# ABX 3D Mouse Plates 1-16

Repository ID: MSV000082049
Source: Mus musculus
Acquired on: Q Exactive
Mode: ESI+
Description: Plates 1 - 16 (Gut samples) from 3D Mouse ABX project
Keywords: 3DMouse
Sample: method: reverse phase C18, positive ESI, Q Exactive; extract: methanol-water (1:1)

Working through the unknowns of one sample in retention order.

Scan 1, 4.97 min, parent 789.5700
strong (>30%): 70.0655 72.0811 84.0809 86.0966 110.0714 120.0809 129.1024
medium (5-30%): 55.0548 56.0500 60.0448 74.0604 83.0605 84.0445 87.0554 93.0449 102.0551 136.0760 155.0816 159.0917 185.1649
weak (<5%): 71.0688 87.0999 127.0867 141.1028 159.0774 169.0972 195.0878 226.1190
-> Fragments with one fitting formula: 159.0917 C10H11N2+, 136.0760 C8H10NO+, 120.0809 C8H10N+, 102.0551 C4H8NO2+, 93.0449 C5H5N2+, 87.0554 C3H7N2O+, 86.0966 C5H12N+, 84.0809 C5H10N+, 84.0445 C4H6NO+, 83.0605 C4H7N2+, 74.0604 C3H8NO+, 72.0811 C4H10N+, 70.0655 C4H8N+, 60.0448 C2H6NO+, 56.0500 C3H6N+, 55.0548 C4H7+. Commonly read as 120.0809 (phenylalanine immonium), 86.0966 (leucine or isoleucine immonium), 84.0809 (lysine or pipecolate immonium), though other structures fit.

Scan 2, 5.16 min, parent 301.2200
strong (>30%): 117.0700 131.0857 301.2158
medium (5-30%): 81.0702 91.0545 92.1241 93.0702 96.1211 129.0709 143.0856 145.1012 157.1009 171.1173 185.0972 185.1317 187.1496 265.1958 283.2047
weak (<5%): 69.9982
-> Fragments with one fitting formula: 93.0702 C7H9+, 91.0545 C7H7+, 81.0702 C6H9+. Commonly read as 91.0545 (benzyl or tropylium), though other structures fit.

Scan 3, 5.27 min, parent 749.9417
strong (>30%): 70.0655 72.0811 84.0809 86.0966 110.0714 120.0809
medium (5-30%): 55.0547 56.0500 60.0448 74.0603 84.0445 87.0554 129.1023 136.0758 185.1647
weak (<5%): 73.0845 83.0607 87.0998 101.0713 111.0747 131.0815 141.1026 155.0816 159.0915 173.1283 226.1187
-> Fragments with one fitting formula: 120.0809 C8H10N+, 87.0554 C3H7N2O+, 86.0966 C5H12N+, 84.0809 C5H10N+, 84.0445 C4H6NO+, 74.0603 C3H8NO+, 72.0811 C4H10N+, 70.0655 C4H8N+, 60.0448 C2H6NO+, 56.0500 C3H6N+, 55.0547 C4H7+. Commonly read as 120.0809 (phenylalanine immonium), 86.0966 (leucine or isoleucine immonium), 84.0809 (lysine or pipecolate immonium), though other structures fit.

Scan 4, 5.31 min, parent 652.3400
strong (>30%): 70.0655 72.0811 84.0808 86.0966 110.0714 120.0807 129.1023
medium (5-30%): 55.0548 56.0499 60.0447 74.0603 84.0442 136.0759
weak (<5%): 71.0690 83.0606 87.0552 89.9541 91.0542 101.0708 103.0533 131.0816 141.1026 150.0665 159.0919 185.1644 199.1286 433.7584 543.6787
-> Fragments with one fitting formula: 136.0759 C8H10NO+, 120.0807 C8H10N+, 86.0966 C5H12N+, 84.0808 C5H10N+, 84.0442 C4H6NO+, 74.0603 C3H8NO+, 72.0811 C4H10N+, 70.0655 C4H8N+, 60.0447 C2H6NO+, 56.0499 C3H6N+, 55.0548 C4H7+. Commonly read as 120.0807 (phenylalanine immonium), 86.0966 (leucine or isoleucine immonium), 84.0808 (lysine or pipecolate immonium), though other structures fit.

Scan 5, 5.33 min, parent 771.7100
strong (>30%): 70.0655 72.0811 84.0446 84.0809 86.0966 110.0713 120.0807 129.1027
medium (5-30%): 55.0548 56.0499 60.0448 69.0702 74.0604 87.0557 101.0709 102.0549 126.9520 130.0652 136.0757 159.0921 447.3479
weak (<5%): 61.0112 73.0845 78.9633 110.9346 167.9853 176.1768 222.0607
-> Fragments with one fitting formula: 159.0921 C10H11N2+, 130.0652 C9H8N+, 129.1027 C6H13N2O+, 120.0807 C8H10N+, 102.0549 C4H8NO2+, 101.0709 C4H9N2O+, 87.0557 C3H7N2O+, 86.0966 C5H12N+, 84.0809 C5H10N+, 84.0446 C4H6NO+, 74.0604 C3H8NO+, 72.0811 C4H10N+, 70.0655 C4H8N+, 69.0702 C5H9+, 60.0448 C2H6NO+, 56.0499 C3H6N+, 55.0548 C4H7+. Commonly read as 120.0807 (phenylalanine immonium), 86.0966 (leucine or isoleucine immonium), 84.0809 (lysine or pipecolate immonium), though other structures fit.

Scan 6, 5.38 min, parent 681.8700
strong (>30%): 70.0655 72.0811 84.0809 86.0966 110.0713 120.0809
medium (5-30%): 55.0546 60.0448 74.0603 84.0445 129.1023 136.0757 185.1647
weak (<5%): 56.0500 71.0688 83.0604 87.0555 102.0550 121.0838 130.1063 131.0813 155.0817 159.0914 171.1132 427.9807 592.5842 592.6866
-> Fragments with one fitting formula: 120.0809 C8H10N+, 86.0966 C5H12N+, 84.0809 C5H10N+, 84.0445 C4H6NO+, 74.0603 C3H8NO+, 72.0811 C4H10N+, 70.0655 C4H8N+, 60.0448 C2H6NO+, 55.0546 C4H7+. Commonly read as 120.0809 (phenylalanine immonium), 86.0966 (leucine or isoleucine immonium), 84.0809 (lysine or pipecolate immonium), though other structures fit.

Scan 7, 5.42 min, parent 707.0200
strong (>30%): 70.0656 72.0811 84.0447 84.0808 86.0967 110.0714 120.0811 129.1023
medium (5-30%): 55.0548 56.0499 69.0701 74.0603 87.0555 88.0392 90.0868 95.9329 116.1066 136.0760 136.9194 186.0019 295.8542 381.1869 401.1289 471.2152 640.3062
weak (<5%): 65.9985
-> Fragments with one fitting formula: 136.0760 C8H10NO+, 120.0811 C8H10N+, 88.0392 C3H6NO2+, 87.0555 C3H7N2O+, 86.0967 C5H12N+, 84.0808 C5H10N+, 84.0447 C4H6NO+, 74.0603 C3H8NO+, 72.0811 C4H10N+, 70.0656 C4H8N+, 69.0701 C5H9+, 56.0499 C3H6N+, 55.0548 C4H7+. Commonly read as 120.0811 (phenylalanine immonium), 86.0967 (leucine or isoleucine immonium), 84.0808 (lysine or pipecolate immonium), though other structures fit.

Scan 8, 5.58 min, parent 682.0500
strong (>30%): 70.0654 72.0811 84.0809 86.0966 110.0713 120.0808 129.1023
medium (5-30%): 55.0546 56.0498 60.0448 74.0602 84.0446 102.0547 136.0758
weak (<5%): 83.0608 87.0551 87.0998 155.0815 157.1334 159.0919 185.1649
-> Fragments with one fitting formula: 120.0808 C8H10N+, 110.0713 C5H8N3+, 102.0547 C4H8NO2+, 86.0966 C5H12N+, 84.0809 C5H10N+, 84.0446 C4H6NO+, 74.0602 C3H8NO+, 72.0811 C4H10N+, 70.0654 C4H8N+, 60.0448 C2H6NO+, 56.0498 C3H6N+, 55.0546 C4H7+. Commonly read as 120.0808 (phenylalanine immonium), 110.0713 (histidine immonium), 86.0966 (leucine or isoleucine immonium), though other structures fit.
